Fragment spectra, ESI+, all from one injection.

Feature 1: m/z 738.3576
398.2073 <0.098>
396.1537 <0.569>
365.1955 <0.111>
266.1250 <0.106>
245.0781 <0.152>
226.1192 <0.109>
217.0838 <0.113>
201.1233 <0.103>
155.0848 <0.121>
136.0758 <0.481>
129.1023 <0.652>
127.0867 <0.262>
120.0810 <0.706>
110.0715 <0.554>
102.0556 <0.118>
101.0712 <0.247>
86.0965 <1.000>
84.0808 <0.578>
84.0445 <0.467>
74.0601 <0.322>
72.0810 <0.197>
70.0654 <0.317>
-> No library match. Tentative formulas, best first: C35H48N9O9+ 0.10. Low-mass fragments fit 136.0758 C8H10NO+, 129.1023 C6H13N2O+, 127.0867 C6H11N2O+, 120.0810 C8H10N+, 110.0715 C5H8N3+, 102.0556 C4H8NO2+, 101.0712 C4H9N2O+, 86.0965 C5H12N+, 84.0808 C5H10N+, 84.0445 C4H6NO+, 74.0601 C3H8NO+, 72.0810 C4H10N+, 70.0654 C4H8N+. Commonly read as 136.0758 (tyrosine immonium), 120.0810 (phenylalanine immonium), 110.0715 (histidine immonium), though other structures fit. The spectrum may be mixed. Retention 503 s. Collision energy 32.

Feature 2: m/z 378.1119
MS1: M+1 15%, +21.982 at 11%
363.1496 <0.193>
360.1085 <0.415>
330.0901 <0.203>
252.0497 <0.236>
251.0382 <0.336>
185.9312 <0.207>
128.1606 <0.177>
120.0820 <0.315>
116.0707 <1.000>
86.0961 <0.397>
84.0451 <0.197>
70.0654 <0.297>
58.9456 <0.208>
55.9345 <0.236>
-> Reads as iron adduct ion (FeC17H23N4ONa+). This scan alone may not settle the call. Retention 504 s. Collision energy 32.

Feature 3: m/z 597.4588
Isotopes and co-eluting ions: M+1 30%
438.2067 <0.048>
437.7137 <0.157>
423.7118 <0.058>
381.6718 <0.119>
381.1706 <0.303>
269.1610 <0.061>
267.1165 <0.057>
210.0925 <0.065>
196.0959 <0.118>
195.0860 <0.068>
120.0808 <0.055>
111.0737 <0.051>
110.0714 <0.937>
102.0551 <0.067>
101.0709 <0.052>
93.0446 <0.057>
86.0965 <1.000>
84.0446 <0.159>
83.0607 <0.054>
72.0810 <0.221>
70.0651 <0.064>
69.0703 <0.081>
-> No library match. No confident formula. Low-mass fragments fit 120.0808 C8H10N+, 110.0714 C5H8N3+, 102.0551 C4H8NO2+, 101.0709 C4H9N2O+, 93.0446 C5H5N2+, 86.0965 C5H12N+, 84.0446 C4H6NO+, 83.0607 C4H7N2+, 72.0810 C4H10N+, 70.0651 C4H8N+, 69.0703 C5H9+. Commonly read as 110.0714 (histidine immonium), 86.0965 (leucine or isoleucine immonium), 84.0446 (glutamate or glutamine fragment), though other structures fit. Retention 508 s. Collision energy 32.

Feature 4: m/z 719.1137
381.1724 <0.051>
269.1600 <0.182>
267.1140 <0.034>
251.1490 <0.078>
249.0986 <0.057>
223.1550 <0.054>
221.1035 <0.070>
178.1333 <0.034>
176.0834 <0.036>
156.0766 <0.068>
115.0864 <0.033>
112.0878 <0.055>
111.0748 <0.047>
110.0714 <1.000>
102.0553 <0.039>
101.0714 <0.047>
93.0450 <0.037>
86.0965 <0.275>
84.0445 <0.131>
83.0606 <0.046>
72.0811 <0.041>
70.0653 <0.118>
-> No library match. No confident formula. Low-mass fragments fit 156.0766 C6H10N3O2+, 110.0714 C5H8N3+, 86.0965 C5H12N+, 84.0445 C4H6NO+, 70.0653 C4H8N+. Commonly read as 110.0714 (histidine immonium), 86.0965 (leucine or isoleucine immonium), though other structures fit. The spectrum may be mixed. Retention 509 s. Collision energy 32.

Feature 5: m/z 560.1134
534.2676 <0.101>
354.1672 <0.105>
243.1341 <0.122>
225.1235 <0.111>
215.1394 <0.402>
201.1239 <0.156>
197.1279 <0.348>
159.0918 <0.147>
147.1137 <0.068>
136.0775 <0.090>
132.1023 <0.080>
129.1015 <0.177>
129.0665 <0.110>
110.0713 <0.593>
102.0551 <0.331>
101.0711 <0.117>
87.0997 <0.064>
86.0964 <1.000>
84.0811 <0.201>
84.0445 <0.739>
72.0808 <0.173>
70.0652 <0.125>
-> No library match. No confident formula. Low-mass fragments fit 159.0918 C10H11N2+, 132.1023 C6H14NO2+, 129.0665 C5H9N2O2+, 110.0713 C5H8N3+, 102.0551 C4H8NO2+, 101.0711 C4H9N2O+, 86.0964 C5H12N+, 84.0811 C5H10N+, 84.0445 C4H6NO+, 72.0808 C4H10N+, 70.0652 C4H8N+. Commonly read as 110.0713 (histidine immonium), 86.0964 (leucine or isoleucine immonium), 84.0811 (lysine or pipecolate immonium), though other structures fit. The spectrum may be mixed. Retention 509 s. Collision energy 32.

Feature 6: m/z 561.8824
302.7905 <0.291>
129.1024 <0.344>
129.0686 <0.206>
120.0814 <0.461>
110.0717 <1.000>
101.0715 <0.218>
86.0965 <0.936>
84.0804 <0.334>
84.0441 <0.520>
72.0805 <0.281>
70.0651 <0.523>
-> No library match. No confident formula. Low-mass fragments fit 129.1024 C6H13N2O+, 120.0814 C8H10N+, 110.0717 C5H8N3+, 101.0715 C4H9N2O+, 86.0965 C5H12N+, 84.0804 C5H10N+, 84.0441 C4H6NO+, 72.0805 C4H10N+, 70.0651 C4H8N+. Commonly read as 120.0814 (phenylalanine immonium), 110.0717 (histidine immonium), 86.0965 (leucine or isoleucine immonium), though other structures fit. The spectrum may be mixed. Retention 510 s. Collision energy 32.

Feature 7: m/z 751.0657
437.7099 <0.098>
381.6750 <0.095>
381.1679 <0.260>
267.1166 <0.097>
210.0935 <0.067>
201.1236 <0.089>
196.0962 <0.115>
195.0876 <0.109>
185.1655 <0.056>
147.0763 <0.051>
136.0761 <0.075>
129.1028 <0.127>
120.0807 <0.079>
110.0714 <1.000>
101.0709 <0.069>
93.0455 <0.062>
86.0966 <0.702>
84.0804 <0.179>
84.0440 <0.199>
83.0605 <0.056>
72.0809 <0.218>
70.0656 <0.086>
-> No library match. No confident formula. Low-mass fragments fit 147.0763 C5H11N2O3+, 136.0761 C8H10NO+, 129.1028 C6H13N2O+, 120.0807 C8H10N+, 110.0714 C5H8N3+, 101.0709 C4H9N2O+, 86.0966 C5H12N+, 84.0804 C5H10N+, 84.0440 C4H6NO+, 83.0605 C4H7N2+, 72.0809 C4H10N+, 70.0656 C4H8N+. Commonly read as 110.0714 (histidine immonium), 86.0966 (leucine or isoleucine immonium), 84.0804 (lysine or pipecolate immonium), though other structures fit. The spectrum may be mixed. Retention 510 s. Collision energy 32.

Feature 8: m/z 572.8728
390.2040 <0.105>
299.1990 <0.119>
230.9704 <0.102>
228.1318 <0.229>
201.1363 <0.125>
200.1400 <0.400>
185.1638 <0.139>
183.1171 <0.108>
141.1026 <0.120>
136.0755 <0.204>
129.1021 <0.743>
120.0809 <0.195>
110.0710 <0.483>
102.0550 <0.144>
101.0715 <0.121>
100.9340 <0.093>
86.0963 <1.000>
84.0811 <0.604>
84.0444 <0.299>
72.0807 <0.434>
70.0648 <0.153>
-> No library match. No confident formula. Low-mass fragments fit 141.1026 C7H13N2O+, 136.0755 C8H10NO+, 129.1021 C6H13N2O+, 120.0809 C8H10N+, 110.0710 C5H8N3+, 102.0550 C4H8NO2+, 101.0715 C4H9N2O+, 86.0963 C5H12N+, 84.0811 C5H10N+, 84.0444 C4H6NO+, 72.0807 C4H10N+, 70.0648 C4H8N+. Commonly read as 136.0755 (tyrosine immonium), 120.0809 (phenylalanine immonium), 110.0710 (histidine immonium), though other structures fit. Retention 511 s. Collision energy 32.

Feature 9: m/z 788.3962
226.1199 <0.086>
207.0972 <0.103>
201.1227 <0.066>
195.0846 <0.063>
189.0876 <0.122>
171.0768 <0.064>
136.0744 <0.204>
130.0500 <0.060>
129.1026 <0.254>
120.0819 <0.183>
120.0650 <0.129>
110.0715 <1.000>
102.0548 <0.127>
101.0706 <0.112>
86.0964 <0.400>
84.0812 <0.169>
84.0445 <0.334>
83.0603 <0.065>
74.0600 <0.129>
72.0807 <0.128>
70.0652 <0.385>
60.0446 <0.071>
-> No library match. No confident formula. Low-mass fragments fit 171.0768 C7H11N2O3+, 130.0500 C5H8NO3+, 129.1026 C6H13N2O+, 110.0715 C5H8N3+, 102.0548 C4H8NO2+, 101.0706 C4H9N2O+, 86.0964 C5H12N+, 84.0812 C5H10N+, 84.0445 C4H6NO+, 83.0603 C4H7N2+, 74.0600 C3H8NO+, 72.0807 C4H10N+, 70.0652 C4H8N+, 60.0446 C2H6NO+. Commonly read as 110.0715 (histidine immonium), 86.0964 (leucine or isoleucine immonium), 84.0812 (lysine or pipecolate immonium), though other structures fit. The spectrum may be mixed. Retention 511 s. Collision energy 32.

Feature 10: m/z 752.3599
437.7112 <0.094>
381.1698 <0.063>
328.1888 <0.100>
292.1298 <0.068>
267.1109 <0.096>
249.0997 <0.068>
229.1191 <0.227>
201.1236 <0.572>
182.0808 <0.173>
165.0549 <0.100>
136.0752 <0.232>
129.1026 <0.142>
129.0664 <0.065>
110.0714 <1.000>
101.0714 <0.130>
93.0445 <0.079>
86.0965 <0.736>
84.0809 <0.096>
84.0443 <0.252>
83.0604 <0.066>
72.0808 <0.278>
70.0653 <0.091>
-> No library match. Tentative formulas, best first: C36H54N3O14+ 0.27. Low-mass fragments fit 129.1026 C6H13N2O+, 129.0664 C5H9N2O2+, 110.0714 C5H8N3+, 101.0714 C4H9N2O+, 93.0445 C5H5N2+, 86.0965 C5H12N+, 84.0809 C5H10N+, 84.0443 C4H6NO+, 83.0604 C4H7N2+, 72.0808 C4H10N+, 70.0653 C4H8N+. Commonly read as 110.0714 (histidine immonium), 86.0965 (leucine or isoleucine immonium), 84.0443 (glutamate or glutamine fragment), though other structures fit. The spectrum may be mixed. Retention 512 s. Collision energy 32.

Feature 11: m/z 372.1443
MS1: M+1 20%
372.1438 <0.771> = C20H22NO6+ precursor
355.1169 <0.184> = C20H19O6+ loss of NH3
336.1219 <0.026>
313.1104 <0.022>
223.0591 <0.055>
222.0764 <0.299> = C11H12NO4+ loss of C9H10O2
205.0497 <1.000> = C11H9O4+ loss of C9H13NO2
204.0664 <0.078> = C11H10NO3+ loss of C9H12O3
187.0378 <0.021>
179.0324 <0.027>
177.0552 <0.221> = C10H9O3+ loss of C10H13NO3
70.0651 <0.021>
-> Likely formula C20H21NO6 ([M+H]+, ion C20H22NO6+). Retention 512 s. Collision energy 32.

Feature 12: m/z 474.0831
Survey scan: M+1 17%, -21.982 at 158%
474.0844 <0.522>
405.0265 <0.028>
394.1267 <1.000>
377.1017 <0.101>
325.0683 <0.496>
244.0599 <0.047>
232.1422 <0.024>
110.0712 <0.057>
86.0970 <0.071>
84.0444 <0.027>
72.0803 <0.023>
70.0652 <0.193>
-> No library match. No confident formula. Losses from the precursor: SO3 to 394.1267. Low-mass fragments fit 110.0712 C5H8N3+, 86.0970 C5H12N+, 70.0652 C4H8N+. Commonly read as 70.0652 (proline immonium), though other structures fit. Retention 513 s. Collision energy 32.

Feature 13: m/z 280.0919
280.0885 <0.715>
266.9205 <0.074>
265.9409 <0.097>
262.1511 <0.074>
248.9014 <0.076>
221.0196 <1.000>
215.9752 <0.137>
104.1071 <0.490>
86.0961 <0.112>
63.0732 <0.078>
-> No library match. No confident formula. Losses from the precursor: C3H9N to 221.0196. Low-mass fragments fit 86.0961 C5H12N+. The spectrum may be mixed. Retention 513 s. Collision energy 32.

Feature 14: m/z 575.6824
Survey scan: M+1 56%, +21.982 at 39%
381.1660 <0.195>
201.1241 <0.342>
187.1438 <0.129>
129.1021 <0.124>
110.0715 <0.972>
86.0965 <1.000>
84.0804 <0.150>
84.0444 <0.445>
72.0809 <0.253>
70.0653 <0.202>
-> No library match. No confident formula. Low-mass fragments fit 129.1021 C6H13N2O+, 110.0715 C5H8N3+, 86.0965 C5H12N+, 84.0804 C5H10N+, 84.0444 C4H6NO+, 72.0809 C4H10N+, 70.0653 C4H8N+. Commonly read as 110.0715 (histidine immonium), 86.0965 (leucine or isoleucine immonium), 84.0444 (glutamate or glutamine fragment), though other structures fit. Retention 513 s. Collision energy 32.

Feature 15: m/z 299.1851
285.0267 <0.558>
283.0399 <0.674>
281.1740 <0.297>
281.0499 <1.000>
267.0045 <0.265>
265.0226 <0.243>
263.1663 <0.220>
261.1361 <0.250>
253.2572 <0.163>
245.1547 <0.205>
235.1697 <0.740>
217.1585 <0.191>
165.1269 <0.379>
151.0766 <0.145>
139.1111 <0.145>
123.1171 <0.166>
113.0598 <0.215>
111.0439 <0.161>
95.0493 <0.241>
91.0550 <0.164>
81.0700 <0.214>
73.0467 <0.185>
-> Best ion formula, uncertain: C16H27O5+. The spectrum may be mixed. Retention 513 s. Collision energy 32.

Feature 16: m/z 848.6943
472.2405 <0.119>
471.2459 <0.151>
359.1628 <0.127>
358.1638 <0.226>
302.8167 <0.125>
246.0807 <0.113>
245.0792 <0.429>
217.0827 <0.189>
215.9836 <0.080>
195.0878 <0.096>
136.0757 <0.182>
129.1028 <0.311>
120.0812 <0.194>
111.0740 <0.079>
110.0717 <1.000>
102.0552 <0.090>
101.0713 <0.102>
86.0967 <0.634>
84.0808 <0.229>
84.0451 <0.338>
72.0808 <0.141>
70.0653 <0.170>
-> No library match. No confident formula. Low-mass fragments fit 136.0757 C8H10NO+, 129.1028 C6H13N2O+, 120.0812 C8H10N+, 110.0717 C5H8N3+, 102.0552 C4H8NO2+, 101.0713 C4H9N2O+, 86.0967 C5H12N+, 84.0808 C5H10N+, 72.0808 C4H10N+, 70.0653 C4H8N+. Commonly read as 136.0757 (tyrosine immonium), 120.0812 (phenylalanine immonium), 110.0717 (histidine immonium), though other structures fit. The spectrum may be mixed. Retention 514 s. Collision energy 32.

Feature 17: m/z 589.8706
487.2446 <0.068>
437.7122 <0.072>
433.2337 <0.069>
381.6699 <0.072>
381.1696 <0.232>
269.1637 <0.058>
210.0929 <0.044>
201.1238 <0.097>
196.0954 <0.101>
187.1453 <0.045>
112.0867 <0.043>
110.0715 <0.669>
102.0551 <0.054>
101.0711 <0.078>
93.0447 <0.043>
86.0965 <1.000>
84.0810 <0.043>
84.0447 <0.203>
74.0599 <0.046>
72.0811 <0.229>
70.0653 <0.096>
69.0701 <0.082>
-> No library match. No confident formula. Low-mass fragments fit 110.0715 C5H8N3+, 102.0551 C4H8NO2+, 101.0711 C4H9N2O+, 86.0965 C5H12N+, 84.0447 C4H6NO+, 72.0811 C4H10N+, 70.0653 C4H8N+, 69.0701 C5H9+. Commonly read as 110.0715 (histidine immonium), 86.0965 (leucine or isoleucine immonium), 84.0447 (glutamate or glutamine fragment), though other structures fit. The spectrum may be mixed. Retention 514 s. Collision energy 32.

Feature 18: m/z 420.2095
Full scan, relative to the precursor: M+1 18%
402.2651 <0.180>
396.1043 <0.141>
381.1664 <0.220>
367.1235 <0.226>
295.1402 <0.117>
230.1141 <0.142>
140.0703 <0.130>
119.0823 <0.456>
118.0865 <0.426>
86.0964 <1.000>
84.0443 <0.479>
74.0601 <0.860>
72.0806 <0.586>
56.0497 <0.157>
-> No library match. No confident formula. Low-mass fragments fit 118.0865 C5H12NO2+, 86.0964 C5H12N+, 84.0443 C4H6NO+, 74.0601 C3H8NO+, 72.0806 C4H10N+, 56.0497 C3H6N+. Commonly read as 86.0964 (leucine or isoleucine immonium), 84.0443 (glutamate or glutamine fragment), though other structures fit. Retention 514 s. Collision energy 32.

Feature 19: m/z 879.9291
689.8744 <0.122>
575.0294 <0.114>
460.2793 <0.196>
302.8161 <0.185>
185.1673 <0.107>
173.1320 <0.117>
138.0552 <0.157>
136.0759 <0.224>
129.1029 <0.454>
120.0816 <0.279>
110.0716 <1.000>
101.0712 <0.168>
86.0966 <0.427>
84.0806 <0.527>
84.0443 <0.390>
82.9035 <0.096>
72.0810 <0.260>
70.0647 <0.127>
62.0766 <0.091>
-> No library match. No confident formula. Low-mass fragments fit 173.1320 C13H17+, 138.0552 C7H8NO2+, 136.0759 C8H10NO+, 129.1029 C6H13N2O+, 110.0716 C5H8N3+, 101.0712 C4H9N2O+, 86.0966 C5H12N+, 84.0806 C5H10N+, 84.0443 C4H6NO+, 72.0810 C4H10N+, 70.0647 C4H8N+. Commonly read as 136.0759 (tyrosine immonium), 110.0716 (histidine immonium), 86.0966 (leucine or isoleucine immonium), though other structures fit. The spectrum may be mixed. Retention 516 s. Collision energy 32.

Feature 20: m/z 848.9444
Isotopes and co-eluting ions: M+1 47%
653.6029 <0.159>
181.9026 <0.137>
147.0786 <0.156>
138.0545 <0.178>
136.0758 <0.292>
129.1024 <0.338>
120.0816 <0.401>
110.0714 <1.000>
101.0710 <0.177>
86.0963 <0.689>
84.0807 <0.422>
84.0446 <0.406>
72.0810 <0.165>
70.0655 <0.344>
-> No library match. No confident formula. Low-mass fragments fit 136.0758 C8H10NO+, 129.1024 C6H13N2O+, 110.0714 C5H8N3+, 101.0710 C4H9N2O+, 86.0963 C5H12N+, 84.0807 C5H10N+, 84.0446 C4H6NO+, 72.0810 C4H10N+, 70.0655 C4H8N+. Commonly read as 136.0758 (tyrosine immonium), 110.0714 (histidine immonium), 86.0963 (leucine or isoleucine immonium), though other structures fit. Retention 516 s. Collision energy 32.

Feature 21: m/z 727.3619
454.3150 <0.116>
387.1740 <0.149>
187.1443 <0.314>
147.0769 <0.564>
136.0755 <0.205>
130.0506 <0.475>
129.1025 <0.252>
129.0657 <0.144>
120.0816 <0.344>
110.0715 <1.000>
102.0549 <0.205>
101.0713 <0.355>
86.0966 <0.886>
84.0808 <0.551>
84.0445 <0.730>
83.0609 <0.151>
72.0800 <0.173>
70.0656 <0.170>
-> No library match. No confident formula. Low-mass fragments fit 147.0769 C5H11N2O3+, 136.0755 C8H10NO+, 130.0506 C5H8NO3+, 129.1025 C6H13N2O+, 129.0657 C5H9N2O2+, 110.0715 C5H8N3+, 102.0549 C4H8NO2+, 101.0713 C4H9N2O+, 86.0966 C5H12N+, 84.0808 C5H10N+, 84.0445 C4H6NO+, 83.0609 C4H7N2+, 70.0656 C4H8N+. Commonly read as 136.0755 (tyrosine immonium), 110.0715 (histidine immonium), 86.0966 (leucine or isoleucine immonium), though other structures fit. The spectrum may be mixed. Retention 517 s. Collision energy 32.

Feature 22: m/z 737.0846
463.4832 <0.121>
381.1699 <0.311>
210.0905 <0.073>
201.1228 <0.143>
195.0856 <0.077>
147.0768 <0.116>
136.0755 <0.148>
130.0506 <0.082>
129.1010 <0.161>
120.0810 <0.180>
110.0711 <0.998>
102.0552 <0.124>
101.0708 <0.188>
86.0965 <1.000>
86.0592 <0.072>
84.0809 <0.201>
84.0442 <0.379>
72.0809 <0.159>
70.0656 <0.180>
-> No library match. No confident formula. Low-mass fragments fit 147.0768 C5H11N2O3+, 136.0755 C8H10NO+, 120.0810 C8H10N+, 110.0711 C5H8N3+, 102.0552 C4H8NO2+, 101.0708 C4H9N2O+, 86.0965 C5H12N+, 84.0809 C5H10N+, 84.0442 C4H6NO+, 72.0809 C4H10N+, 70.0656 C4H8N+. Commonly read as 120.0810 (phenylalanine immonium), 110.0711 (histidine immonium), 86.0965 (leucine or isoleucine immonium), though other structures fit. The spectrum may be mixed. Retention 518 s. Collision energy 32.

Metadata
Organism: Homo sapiens
Instrument: Thermo Q Exactive HF-X Orbitrap
Clinical group: low semen quality
Birth outcome: Live birth
Material: seminal plasma
Run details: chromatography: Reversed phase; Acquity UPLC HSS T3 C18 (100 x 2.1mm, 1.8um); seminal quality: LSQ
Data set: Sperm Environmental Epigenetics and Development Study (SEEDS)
